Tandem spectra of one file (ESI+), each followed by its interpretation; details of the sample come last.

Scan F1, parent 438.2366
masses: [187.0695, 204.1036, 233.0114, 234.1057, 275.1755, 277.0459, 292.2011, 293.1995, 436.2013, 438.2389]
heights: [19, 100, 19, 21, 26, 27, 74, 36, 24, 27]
Tentative composition C25H32N3O4+. This scan alone may not settle the call. RT 194 s.

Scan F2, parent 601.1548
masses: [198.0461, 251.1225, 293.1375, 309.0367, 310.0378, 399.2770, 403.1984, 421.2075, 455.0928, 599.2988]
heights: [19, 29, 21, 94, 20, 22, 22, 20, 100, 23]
Tentative composition C27H30NaO14+. This scan alone may not settle the call. RT 202 s.

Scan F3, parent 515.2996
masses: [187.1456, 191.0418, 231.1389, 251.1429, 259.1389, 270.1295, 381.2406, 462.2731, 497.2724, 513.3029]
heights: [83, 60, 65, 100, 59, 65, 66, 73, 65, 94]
Tentative composition C30H43O7+. This ion alone may not settle the call. Much of the strong signal is not assigned to this ion. RT 231 s.

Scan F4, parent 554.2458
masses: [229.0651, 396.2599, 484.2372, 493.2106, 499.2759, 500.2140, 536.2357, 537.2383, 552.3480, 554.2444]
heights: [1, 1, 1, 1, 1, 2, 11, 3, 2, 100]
Neutral losses: H2O to 536.2357, 3 H2O to 500.2140. RT 264 s.

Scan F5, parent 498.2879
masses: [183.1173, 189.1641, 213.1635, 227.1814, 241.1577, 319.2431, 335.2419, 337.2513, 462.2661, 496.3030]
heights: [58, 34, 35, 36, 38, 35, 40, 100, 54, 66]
Tentative composition C26H44NO6S+. Class: Steroids and steroid derivatives. (p = 0.81). RT 264 s.
Peak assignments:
  183.1173 C14H15+
  189.1641 C14H21+
  213.1635 C16H21+
  241.1577 C17H21O+
  319.2431 C24H31+
  335.2419 C17H35O6+
  337.2513 C24H33O+
  462.2661 C26H40NO4S+ (2 H2O lost)

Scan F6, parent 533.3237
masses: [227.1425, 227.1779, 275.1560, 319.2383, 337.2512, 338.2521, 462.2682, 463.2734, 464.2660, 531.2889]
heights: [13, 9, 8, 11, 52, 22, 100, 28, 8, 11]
[M+NH4]+ of C26H45NO7S; probably Taurocholic acid, CC(CCC(=O)NCCS(=O)(=O)O)C1CCC2C3C(O)CC4CC(O)CCC4(C)C3CC(O)C12C or a near isomer. (p = 0.80). RT 265 s.
Possible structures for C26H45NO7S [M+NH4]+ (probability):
  Taurocholic acid, CC(CCC(=O)NCCS(=O)(=O)O)C1CCC2C3C(O)CC4CC(O)CCC4(C)C3CC(O)C12C 0.45
  CC(CCC(=O)NCCS(=O)(=O)O)C1CCC2C3(O)CCC4CC(O)CCC4(C)C3CC(O)C12C 0.04
  none of these 0.51
Peak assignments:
  227.1425 C16H19O+
  319.2383 C19H31N2O2+
  462.2682 C26H40NO4S+ (H9NO3 lost)
  464.2660 C22H42NO7S+ (C4H7N lost)

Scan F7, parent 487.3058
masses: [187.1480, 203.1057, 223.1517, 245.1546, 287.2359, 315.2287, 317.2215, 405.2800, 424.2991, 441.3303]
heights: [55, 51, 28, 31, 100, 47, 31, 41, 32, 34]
Tentative composition C29H43O6+. RT 265 s.

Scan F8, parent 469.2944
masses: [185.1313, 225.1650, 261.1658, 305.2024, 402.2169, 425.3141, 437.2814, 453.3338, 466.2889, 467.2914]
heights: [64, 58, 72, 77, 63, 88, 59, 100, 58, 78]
Tentative composition C29H41O5+. This ion alone may not settle the call. RT 269 s.

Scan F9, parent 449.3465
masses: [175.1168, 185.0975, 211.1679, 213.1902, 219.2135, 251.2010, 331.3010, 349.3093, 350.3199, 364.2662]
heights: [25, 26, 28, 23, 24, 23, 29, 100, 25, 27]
Tentative composition C24H49O7+. Much of the strong signal is not assigned to this ion. RT 312 s.

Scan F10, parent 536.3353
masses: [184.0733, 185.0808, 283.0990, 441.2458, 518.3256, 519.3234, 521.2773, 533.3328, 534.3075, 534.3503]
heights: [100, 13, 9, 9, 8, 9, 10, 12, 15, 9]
Tentative composition C26H51NO8P+. Class: Glycerophospholipids. (p = 0.67). RT 321 s.
Peak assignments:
  184.0733 C5H15NO4P+
  185.0808 C9H13O4+
  518.3256 C26H49NO7P+ (H2O lost)

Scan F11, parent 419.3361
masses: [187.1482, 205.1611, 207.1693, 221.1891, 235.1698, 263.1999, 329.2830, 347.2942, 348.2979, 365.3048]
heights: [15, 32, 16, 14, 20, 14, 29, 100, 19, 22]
Tentative composition C23H47O6+. (p = 0.55). RT 328 s.
Peak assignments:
  187.1482 C14H19+
  221.1891 C15H25O+
  329.2830 C23H37O+ (H10O5 lost)
  347.2942 C23H39O2+ (H8O4 lost)
  365.3048 C23H41O3+ (3 H2O lost)

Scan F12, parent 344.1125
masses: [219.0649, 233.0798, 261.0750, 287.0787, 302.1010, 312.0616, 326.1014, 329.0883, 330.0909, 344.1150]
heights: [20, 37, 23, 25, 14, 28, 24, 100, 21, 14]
[M+H]+ of C18H17NO6; probably Usenamine A, CC(=O)c1c(O)c(C)c(O)c2c1OC1=CC(=O)C(=C(C)N)C(=O)C12C or a near isomer. Class: Benzene and substituted derivatives. (p = 0.88). RT 361 s.
Possible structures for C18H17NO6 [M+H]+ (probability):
  Usenamine A, CC(=O)c1c(O)c(C)c(O)c2c1OC1=CC(=O)C(=C(C)N)C(=O)C12C 0.47
  none of these 0.53
Peak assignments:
  219.0649 C12H11O4+
  233.0798 C13H13O4+
  261.0750 C14H13O5+ (C4H5NO lost)
  287.0787 C15H13NO5+•
  302.1010 C16H16NO5+ (C2H2O lost)
  312.0616 C17H12O6+•
  326.1014 C18H16NO5+ (H2O lost)
  329.0883 C17H15NO6+•
  344.1150 precursor

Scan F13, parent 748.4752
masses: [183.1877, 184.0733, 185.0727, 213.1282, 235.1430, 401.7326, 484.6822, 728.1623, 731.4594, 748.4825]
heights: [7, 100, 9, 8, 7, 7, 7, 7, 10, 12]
Tentative composition C38H71NO11P+. (p = 0.54). RT 377 s.
Peak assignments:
  184.0733 C5H15NO4P+
  213.1282 C15H17O+
  748.4825 precursor

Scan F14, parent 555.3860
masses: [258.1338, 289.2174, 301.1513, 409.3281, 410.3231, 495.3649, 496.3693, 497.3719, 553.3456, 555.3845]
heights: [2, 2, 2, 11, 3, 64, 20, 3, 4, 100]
Neutral losses: C2H4O2 to 495.3649, C6H10O4 to 409.3281. RT 396 s.

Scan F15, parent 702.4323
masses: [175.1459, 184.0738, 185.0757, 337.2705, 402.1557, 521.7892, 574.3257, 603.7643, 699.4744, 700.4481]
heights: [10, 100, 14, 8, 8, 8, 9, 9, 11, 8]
Probably PS 30:3, C36H64NO10P, as [M+H]+. (p = 0.74). RT 400 s.
Peak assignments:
  184.0738 C5H15NO4P+

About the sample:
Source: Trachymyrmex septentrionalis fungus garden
MS platform: maXis
Extract: dichloromethane/methanol
Material: fungus garden
Method: C18 reversed phase, ESI, maXis Q-TOF
Dataset: NSF T septentrionalis Fungus Gardens Extracts 01
Repository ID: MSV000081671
